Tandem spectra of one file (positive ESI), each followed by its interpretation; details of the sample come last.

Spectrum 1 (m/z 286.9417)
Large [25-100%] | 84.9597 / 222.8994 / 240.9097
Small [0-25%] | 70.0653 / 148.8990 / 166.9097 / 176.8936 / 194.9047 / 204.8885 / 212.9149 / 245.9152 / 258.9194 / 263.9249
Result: Likely inorganic or metal-containing ion. It comes off at 12.0 min.

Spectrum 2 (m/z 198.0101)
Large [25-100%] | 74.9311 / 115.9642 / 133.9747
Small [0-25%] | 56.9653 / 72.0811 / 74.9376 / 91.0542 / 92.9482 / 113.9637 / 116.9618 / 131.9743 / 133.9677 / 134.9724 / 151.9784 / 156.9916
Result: Likely inorganic or metal-containing ion. It comes off at 12.0 min.

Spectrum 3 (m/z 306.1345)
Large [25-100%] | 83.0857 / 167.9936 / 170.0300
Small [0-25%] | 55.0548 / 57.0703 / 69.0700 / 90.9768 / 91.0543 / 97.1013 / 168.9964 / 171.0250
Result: Tentative composition C17H24NS2+. It comes off at 11.8 min.
Peaks:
  167.9936: C7H6NS2+ (C10H18 lost)
  97.1013: C7H13+
  83.0857: C6H11+
  69.0700: C5H9+
  55.0548: C4H7+

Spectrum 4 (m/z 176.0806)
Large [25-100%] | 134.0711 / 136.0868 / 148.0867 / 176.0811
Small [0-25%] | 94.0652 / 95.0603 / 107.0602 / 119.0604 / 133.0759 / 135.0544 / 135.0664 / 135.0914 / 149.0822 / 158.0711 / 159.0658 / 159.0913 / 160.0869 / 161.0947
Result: Neutral losses: H2O to 158.0711, CO to 148.0867, C2H2O to 134.0711, HNCO to 133.0759. Fragments with one fitting formula: 160.0869 C9H10N3+, 158.0711 C9H8N3+, 148.0867 C8H10N3+, 136.0868 C7H10N3+, 135.0664 C6H7N4+, 134.0711 C7H8N3+, 133.0759 C8H9N2+, 119.0604 C7H7N2+, 107.0602 C6H7N2+, 95.0603 C5H7N2+, 94.0652 C6H8N+. It comes off at 11.8 min.

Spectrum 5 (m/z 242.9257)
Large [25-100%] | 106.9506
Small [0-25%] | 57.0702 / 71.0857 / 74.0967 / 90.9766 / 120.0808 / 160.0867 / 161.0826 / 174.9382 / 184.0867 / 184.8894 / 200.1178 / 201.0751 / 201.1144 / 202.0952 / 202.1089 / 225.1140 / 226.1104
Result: Likely salt cluster ion: C3HO4F3Na2K+. It comes off at 11.8 min.

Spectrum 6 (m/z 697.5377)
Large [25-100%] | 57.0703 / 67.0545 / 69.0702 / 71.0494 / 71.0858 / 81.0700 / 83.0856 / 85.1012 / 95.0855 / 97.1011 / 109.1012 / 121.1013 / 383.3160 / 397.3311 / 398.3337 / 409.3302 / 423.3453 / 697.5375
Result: Tentative composition C42H74NaO6+. It comes off at 11.6 min.
Peaks:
  697.5375: C42H74NaO6+ precursor
  397.3311: C24H45O4+
  383.3160: C23H43O4+
  121.1013: C9H13+
  109.1012: C8H13+
  97.1011: C7H13+
  95.0855: C7H11+
  85.1012: C6H13+
  83.0856: C6H11+
  81.0700: C6H9+
  71.0858: C5H11+
  71.0494: C4H7O+
  69.0702: C5H9+
  67.0545: C5H7+
  57.0703: C4H9+

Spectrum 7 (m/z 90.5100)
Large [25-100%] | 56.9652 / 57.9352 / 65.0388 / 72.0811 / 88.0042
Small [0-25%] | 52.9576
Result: No annotation. It comes off at 11.9 min.

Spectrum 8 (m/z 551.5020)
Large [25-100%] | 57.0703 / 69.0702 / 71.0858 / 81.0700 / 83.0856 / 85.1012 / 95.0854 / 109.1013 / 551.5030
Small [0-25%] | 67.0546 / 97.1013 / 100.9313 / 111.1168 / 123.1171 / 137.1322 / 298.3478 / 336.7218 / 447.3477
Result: Tentative composition C35H67O4+. It comes off at 11.6 min.
Peaks:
  551.5030: C35H67O4+ precursor
  137.1322: C10H17+
  123.1171: C9H15+
  111.1168: C8H15+
  109.1013: C8H13+
  97.1013: C7H13+
  95.0854: C7H11+
  85.1012: C6H13+
  83.0856: C6H11+
  81.0700: C6H9+
  71.0858: C5H11+
  69.0702: C5H9+
  67.0546: C5H7+
  57.0703: C4H9+

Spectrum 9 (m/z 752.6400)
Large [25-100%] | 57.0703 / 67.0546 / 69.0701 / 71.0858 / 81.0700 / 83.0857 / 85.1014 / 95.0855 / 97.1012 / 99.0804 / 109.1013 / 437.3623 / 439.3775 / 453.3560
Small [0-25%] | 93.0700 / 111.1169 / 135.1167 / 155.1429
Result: Tentative composition C45H86NO7+. It comes off at 11.7 min.
Peaks:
  453.3560: C27H49O5+
  439.3775: C27H51O4+
  437.3623: C27H49O4+
  155.1429: C10H19O+
  135.1167: C10H15+
  111.1169: C8H15+
  109.1013: C8H13+
  99.0804: C6H11O+
  97.1012: C7H13+
  95.0855: C7H11+
  93.0700: C7H9+
  85.1014: C6H13+
  83.0857: C6H11+
  81.0700: C6H9+
  71.0858: C5H11+
  69.0701: C5H9+
  67.0546: C5H7+
  57.0703: C4H9+

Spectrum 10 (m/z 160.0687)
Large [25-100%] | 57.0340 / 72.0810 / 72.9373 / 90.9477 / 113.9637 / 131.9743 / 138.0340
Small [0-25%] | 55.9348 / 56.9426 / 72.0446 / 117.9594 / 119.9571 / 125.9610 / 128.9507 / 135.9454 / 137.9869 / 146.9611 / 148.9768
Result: Likely inorganic or metal-containing ion. It comes off at 12.4 min.

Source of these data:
Source given for the study: food fermentation metagenome
Mass spectrometer: Q Exactive
Preparation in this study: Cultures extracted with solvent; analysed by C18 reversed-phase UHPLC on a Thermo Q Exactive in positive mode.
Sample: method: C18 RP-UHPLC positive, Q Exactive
Title: cheese cultures - Jan 2018
Repository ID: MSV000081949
